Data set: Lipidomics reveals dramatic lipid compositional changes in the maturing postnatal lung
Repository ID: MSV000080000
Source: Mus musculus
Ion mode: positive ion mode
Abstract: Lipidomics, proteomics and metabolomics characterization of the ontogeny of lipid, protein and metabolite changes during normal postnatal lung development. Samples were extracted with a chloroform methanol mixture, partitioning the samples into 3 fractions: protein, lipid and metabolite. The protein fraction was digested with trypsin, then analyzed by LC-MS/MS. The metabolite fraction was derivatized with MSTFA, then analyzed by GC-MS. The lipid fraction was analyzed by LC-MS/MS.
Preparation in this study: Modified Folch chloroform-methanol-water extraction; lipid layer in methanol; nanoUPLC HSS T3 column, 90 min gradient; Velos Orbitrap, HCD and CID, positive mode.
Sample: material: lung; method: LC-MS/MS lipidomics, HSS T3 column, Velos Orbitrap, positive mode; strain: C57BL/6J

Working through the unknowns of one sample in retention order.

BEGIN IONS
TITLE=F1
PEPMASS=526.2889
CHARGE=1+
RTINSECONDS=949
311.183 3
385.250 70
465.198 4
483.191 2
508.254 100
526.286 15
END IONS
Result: Likely the lipid LPE 22:6 (C27H44NO7P, [M+H]+). This scan alone may not settle the call. (p = 0.75).
Annotated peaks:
  508.254 = C27H41O7P+•
  526.286 = C27H45NO7P+ precursor

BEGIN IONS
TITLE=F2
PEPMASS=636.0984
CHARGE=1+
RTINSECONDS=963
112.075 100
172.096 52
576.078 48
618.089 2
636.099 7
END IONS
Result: Losses from the precursor: C2H4O2 to 576.078. Ranked ion formulas (unconfirmed): C23H26NO20+ (100% of fragment height). Assuming C23H26NO20+: fragments: 576.078 C21H22NO18+, 172.096 C8H14NO3+, 112.075 C6H10NO+.

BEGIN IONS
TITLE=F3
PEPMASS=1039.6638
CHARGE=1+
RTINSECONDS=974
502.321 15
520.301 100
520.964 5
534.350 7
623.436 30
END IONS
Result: Ion formula probably C52H101N2O14P2+. This scan alone may not settle the call. Much of the strong signal is not assigned to this ion.
